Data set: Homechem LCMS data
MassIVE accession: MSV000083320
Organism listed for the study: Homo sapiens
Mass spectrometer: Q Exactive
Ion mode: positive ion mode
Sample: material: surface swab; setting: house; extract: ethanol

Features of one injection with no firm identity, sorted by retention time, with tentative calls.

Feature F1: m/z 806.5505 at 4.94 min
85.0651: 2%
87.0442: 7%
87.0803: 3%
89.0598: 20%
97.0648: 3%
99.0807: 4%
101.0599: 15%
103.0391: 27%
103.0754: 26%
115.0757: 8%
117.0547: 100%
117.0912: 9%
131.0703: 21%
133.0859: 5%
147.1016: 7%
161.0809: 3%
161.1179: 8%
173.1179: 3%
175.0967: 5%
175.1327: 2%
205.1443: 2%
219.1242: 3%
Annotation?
By mass alone: 161.1179 C8H17O3+, 147.1016 C7H15O3+, 131.0703 C6H11O3+, 117.0912 C6H13O2+, 117.0547 C5H9O3+, 115.0757 C6H11O2+, 103.0754 C5H11O2+, 103.0391 C4H7O3+, 101.0599 C5H9O2+, 89.0598 C4H9O2+, 87.0442 C4H7O2+.

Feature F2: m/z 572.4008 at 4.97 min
81.0702: 4% <C6H9+>
85.0650: 6% <C5H9O+>
87.0443: 19% <C4H7O2+>
89.0598: 14% <C4H9O2+>
93.0699: 5% <C7H9+>
99.0443: 7% <C5H7O2+>
101.0600: 6% <C5H9O2+>
103.0393: 13% <C4H7O3+>
103.0754: 9% <C5H11O2+>
107.0855: 6% <C8H11+>
109.1014: 5% <C8H13+>
115.0754: 6% <C6H11O2+>
117.0547: 8% <C5H9O3+>
117.0913: 11% <C6H13O2+>
123.0807: 5% <C8H11O+>
125.0966: 7% <C8H13O+>
131.0704: 68% <C6H11O3+>
143.1074: 8% <C8H15O2+>
145.0861: 100% <C7H13O3+>
153.0910: 5% <C9H13O2+>
171.1382: 74% <C10H19O2+>
184.0735: 4%
Annotation?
Tentative composition C27H58NO11+. A better scan would help confirm this.

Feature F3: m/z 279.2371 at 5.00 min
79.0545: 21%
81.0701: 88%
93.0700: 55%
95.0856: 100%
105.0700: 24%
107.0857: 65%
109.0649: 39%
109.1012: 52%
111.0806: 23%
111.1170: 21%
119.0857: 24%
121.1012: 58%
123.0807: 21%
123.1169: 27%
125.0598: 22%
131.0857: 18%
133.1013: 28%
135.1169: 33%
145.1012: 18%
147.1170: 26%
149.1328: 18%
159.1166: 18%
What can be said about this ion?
By mass alone: 79.0545 C6H7+.

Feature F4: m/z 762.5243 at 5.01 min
81.0701: 5% <C6H9+>
85.0649: 4%
87.0442: 10% <C4H7O2+>
89.0599: 25% <C4H9O2+>
97.0649: 4%
99.0804: 5% <C6H11O+>
101.0598: 20% <C5H9O2+>
103.0391: 73% <C4H7O3+>
103.0754: 42% <C5H11O2+>
115.0758: 14% <C6H11O2+>
117.0547: 100% <C5H9O3+>
117.0911: 21% <C6H13O2+>
131.0704: 22% <C6H11O3+>
133.0861: 3%
143.1070: 3%
147.1015: 7% <C7H15O3+>
161.0812: 6% <C7H13O4+>
161.1177: 12% <C8H17O3+>
175.0969: 7% <C8H15O4+>
175.1330: 6% <C9H19O3+>
205.1437: 3%
219.1594: 4% <C11H23O4+>
What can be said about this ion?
Tentative composition C36H76NO15+. A better scan would help confirm this.

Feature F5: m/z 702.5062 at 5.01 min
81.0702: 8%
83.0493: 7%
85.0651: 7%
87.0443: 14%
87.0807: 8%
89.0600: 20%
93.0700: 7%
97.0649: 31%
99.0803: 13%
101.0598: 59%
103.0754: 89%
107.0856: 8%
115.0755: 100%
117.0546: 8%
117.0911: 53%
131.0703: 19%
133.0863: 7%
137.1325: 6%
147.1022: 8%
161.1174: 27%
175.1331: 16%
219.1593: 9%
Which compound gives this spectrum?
Tentative formulas, best first: C40H68N3O7+ (score 0.39, explains 100%); C38H73NO8P+ (score 0.32, explains 100%). By mass alone: 161.1174 C8H17O3+, 147.1022 C7H15O3+, 137.1325 C10H17+, 131.0703 C6H11O3+, 117.0911 C6H13O2+, 117.0546 C5H9O3+, 115.0755 C6H11O2+, 107.0856 C8H11+, 103.0754 C5H11O2+, 101.0598 C5H9O2+, 99.0803 C6H11O+, 97.0649 C6H9O+, 93.0700 C7H9+, 89.0600 C4H9O2+, 87.0807 C5H11O+, 87.0443 C4H7O2+, 85.0651 C5H9O+, 83.0493 C5H7O+, 81.0702 C6H9+.

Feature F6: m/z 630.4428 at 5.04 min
79.0545: 7% <C6H7+>
81.0701: 8% <C6H9+>
83.0494: 11% <C5H7O+>
85.0649: 7% <C5H9O+>
87.0443: 23% <C4H7O2+>
89.0600: 14% <C4H9O2+>
93.0699: 6% <C7H9+>
95.0856: 7% <C7H11+>
97.0649: 7% <C6H9O+>
99.0440: 6% <C5H7O2+>
99.0807: 8% <C6H11O+>
101.0599: 67% <C5H9O2+>
103.0755: 24% <C5H11O2+>
107.0858: 9% <C8H11+>
109.0648: 6% <C7H9O+>
115.0757: 14% <C6H11O2+>
117.0548: 11% <C5H9O3+>
117.0910: 15% <C6H13O2+>
125.0961: 11% <C8H13O+>
131.0704: 100% <C6H11O3+>
145.0861: 22% <C7H13O3+>
189.1123: 7% <C9H17O4+>
What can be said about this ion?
Ion C30H64NO12+, likely [M+NH4]+ of C30H60O12; structure open.

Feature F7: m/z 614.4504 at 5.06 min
81.0700: 9% <C6H9+>
85.0651: 10% <C5H9O+>
87.0441: 14% <C4H7O2+>
89.0600: 14% <C4H9O2+>
95.0856: 9% <C7H11+>
97.0649: 27% <C6H9O+>
99.0442: 10% <C5H7O2+>
99.0806: 12% <C6H11O+>
101.0599: 8% <C5H9O2+>
107.0858: 11% <C8H11+>
109.0648: 7% <C7H9O+>
115.0755: 91% <C6H11O2+>
117.0911: 100% <C6H13O2+>
123.0806: 7% <C8H11O+>
125.0964: 9% <C8H13O+>
131.0705: 26% <C6H11O3+>
133.0864: 10%
145.0859: 19% <C7H13O3+>
153.0915: 7% <C9H13O2+>
155.1431: 21% <C10H19O+>
175.1333: 34% <C9H19O3+>
233.1751: 9% <C12H25O4+>
Which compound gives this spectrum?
Ion C30H64NO11+, likely [M+NH4]+ of C30H60O11; structure open.
Candidates for C30H60O11 [M+NH4]+, with the chance of each: CC(O)COC(C)COC(C)COC(C)COC(C)COC(C)COC(C)COC(C)COC(C)COCC1CO1 (in silico) 0.14; CC(CO)OCC(C)OCC(C)OCC(C)OCC(C)OCC(C)OCC(C)OCC(C)OCC(C)OCC1CO1 (in silico) 0.03; other 0.83

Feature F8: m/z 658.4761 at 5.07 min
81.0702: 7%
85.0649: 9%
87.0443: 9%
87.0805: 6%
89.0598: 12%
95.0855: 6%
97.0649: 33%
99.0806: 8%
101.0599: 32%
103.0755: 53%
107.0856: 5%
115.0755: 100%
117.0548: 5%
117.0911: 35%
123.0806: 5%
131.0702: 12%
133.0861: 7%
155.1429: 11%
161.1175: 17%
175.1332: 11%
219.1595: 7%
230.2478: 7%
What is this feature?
By mass alone: 161.1175 C8H17O3+, 155.1429 C10H19O+, 131.0702 C6H11O3+, 123.0806 C8H11O+, 117.0911 C6H13O2+, 117.0548 C5H9O3+, 115.0755 C6H11O2+, 107.0856 C8H11+, 103.0755 C5H11O2+, 101.0599 C5H9O2+, 99.0806 C6H11O+, 97.0649 C6H9O+, 95.0855 C7H11+, 89.0598 C4H9O2+, 87.0805 C5H11O+, 87.0443 C4H7O2+, 85.0649 C5H9O+, 81.0702 C6H9+.

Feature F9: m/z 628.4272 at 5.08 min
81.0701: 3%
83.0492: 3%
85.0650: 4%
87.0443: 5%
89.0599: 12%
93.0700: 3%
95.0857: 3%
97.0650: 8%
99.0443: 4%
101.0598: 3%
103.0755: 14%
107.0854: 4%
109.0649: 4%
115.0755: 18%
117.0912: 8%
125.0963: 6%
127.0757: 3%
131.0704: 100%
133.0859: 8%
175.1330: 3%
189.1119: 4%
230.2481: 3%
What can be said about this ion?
Tentative formulas, best first: C30H62NO12+ (score 0.35, explains 100%); C34H64NO5P2+ (score 0.10, explains 100%). By mass alone: 131.0704 C6H11O3+, 125.0963 C8H13O+, 117.0912 C6H13O2+, 115.0755 C6H11O2+, 103.0755 C5H11O2+, 97.0650 C6H9O+, 89.0599 C4H9O2+.

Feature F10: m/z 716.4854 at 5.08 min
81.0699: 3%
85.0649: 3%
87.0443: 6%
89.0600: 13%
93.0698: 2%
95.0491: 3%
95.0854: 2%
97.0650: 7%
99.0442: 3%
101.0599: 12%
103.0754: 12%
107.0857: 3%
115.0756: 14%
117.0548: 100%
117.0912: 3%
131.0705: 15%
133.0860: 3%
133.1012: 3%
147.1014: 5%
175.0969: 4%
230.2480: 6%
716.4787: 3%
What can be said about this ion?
Tentative formulas, best first: C40H66N3O8+ (score 0.26, explains 100%); C38H71NO9P+ (score 0.20, explains 100%). By mass alone: 131.0705 C6H11O3+, 117.0548 C5H9O3+, 115.0756 C6H11O2+, 103.0754 C5H11O2+, 101.0599 C5H9O2+, 97.0650 C6H9O+, 89.0600 C4H9O2+, 87.0443 C4H7O2+.

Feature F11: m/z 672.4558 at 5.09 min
81.0701: 5% <C6H9+>
83.0493: 4%
85.0651: 5% <C5H9O+>
87.0443: 9% <C4H7O2+>
87.0807: 4%
89.0599: 17% <C4H9O2+>
93.0700: 5% <C7H9+>
95.0855: 5% <C7H11+>
97.0651: 13% <C6H9O+>
99.0441: 4% <C5H7O2+>
99.0804: 4%
101.0600: 15% <C5H9O2+>
103.0755: 35% <C5H11O2+>
107.0855: 5% <C8H11+>
115.0756: 31% <C6H11O2+>
117.0548: 100% <C5H9O3+>
117.0910: 8% <C6H13O2+>
125.0962: 4% <C8H13O+>
131.0705: 87% <C6H11O3+>
133.0862: 8%
175.0967: 4% <C8H15O4+>
230.2483: 8% <C14H32NO+>
Annotation?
Tentative composition C32H66NO13+. This spectrum alone may not be enough to confirm it.

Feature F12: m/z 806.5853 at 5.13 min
75.0443: 7% <C3H7O2+>
81.0703: 4% <C6H9+>
87.0443: 15% <C4H7O2+>
87.0806: 6% <C5H11O+>
89.0599: 44% <C4H9O2+>
97.0648: 5% <C6H9O+>
99.0806: 9% <C6H11O+>
101.0598: 26% <C5H9O2+>
101.0962: 6% <C6H13O+>
103.0390: 9% <C4H7O3+>
103.0755: 100% <C5H11O2+>
115.0754: 26% <C6H11O2+>
117.0550: 12% <C5H9O3+>
117.0911: 48% <C6H13O2+>
131.0708: 10% <C6H11O3+>
133.0860: 11%
143.1069: 5% <C8H15O2+>
147.1019: 15% <C7H15O3+>
161.1174: 26% <C8H17O3+>
175.1330: 13% <C9H19O3+>
205.1436: 7% <C10H21O4+>
219.1597: 8% <C11H23O4+>
Best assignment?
Tentative composition C39H84NO15+.

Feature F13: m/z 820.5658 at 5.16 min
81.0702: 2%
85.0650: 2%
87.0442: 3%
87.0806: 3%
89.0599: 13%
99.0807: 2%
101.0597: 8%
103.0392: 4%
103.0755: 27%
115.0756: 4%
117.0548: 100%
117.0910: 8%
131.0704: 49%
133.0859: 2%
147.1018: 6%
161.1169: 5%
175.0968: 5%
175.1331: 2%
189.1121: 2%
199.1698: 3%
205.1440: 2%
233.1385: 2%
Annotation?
By mass alone: 147.1018 C7H15O3+, 131.0704 C6H11O3+, 117.0910 C6H13O2+, 117.0548 C5H9O3+, 103.0755 C5H11O2+, 101.0597 C5H9O2+, 89.0599 C4H9O2+.

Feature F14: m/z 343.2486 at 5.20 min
79.0545: 28% <C6H7+>
81.0702: 47% <C6H9+>
83.0858: 30% <C6H11+>
91.0544: 21% <C7H7+>
93.0700: 32% <C7H9+>
95.0856: 100% <C7H11+>
97.1014: 62% <C7H13+>
99.0805: 26% <C6H11O+>
105.0700: 23% <C8H9+>
107.0858: 49% <C8H11+>
109.1013: 44% <C8H13+>
119.0854: 27% <C9H11+>
121.1013: 38% <C9H13+>
123.0806: 23% <C8H11O+>
125.0962: 75% <C8H13O+>
131.0856: 25% <C10H11+>
133.1017: 25%
135.0805: 21% <C9H11O+>
145.1012: 29% <C11H13+>
149.0964: 29% <C10H13O+>
193.1224: 21%
203.1282: 28% <C10H19O4+>
What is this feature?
Ion C19H35O5+, likely [M+H]+ of C19H34O5; structure open. A better scan would help confirm this.

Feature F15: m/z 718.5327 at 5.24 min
81.0702: 6% <C6H9+>
85.0286: 6% <C4H5O2+>
87.0444: 11% <C4H7O2+>
89.0600: 12% <C4H9O2+>
97.0648: 8% <C6H9O+>
99.0805: 8% <C6H11O+>
101.0599: 23% <C5H9O2+>
101.0963: 7% <C6H13O+>
103.0755: 100% <C5H11O2+>
115.0754: 31% <C6H11O2+>
117.0547: 15% <C5H9O3+>
117.0911: 77% <C6H13O2+>
125.0963: 5% <C8H13O+>
131.0704: 33% <C6H11O3+>
145.0495: 5% <C6H9O4+>
145.0863: 13% <C7H13O3+>
161.1174: 30% <C8H17O3+>
175.1332: 19% <C9H19O3+>
199.1695: 4% <C12H23O2+>
219.1599: 12% <C11H23O4+>
233.1748: 9% <C12H25O4+>
447.3473: 4%
Which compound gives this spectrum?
Ion C35H76NO13+, likely [M+NH4]+ of C35H72O13; structure open.
Candidates for C35H72O13 [M+NH4]+, with the chance of each: CC(O)COC(C)COC(C)COC(C)COC(C)COC(C)COC(C)COC(C)COC(C)COC(C)COC(C)COCCO (in silico) 0.13; CC(CO)OCC(C)OCC(C)OCC(C)OCC(C)OCC(C)OCC(C)OCC(C)OCC(C)OCC(C)OCC(C)OCCO (in silico) 0.05; other 0.82
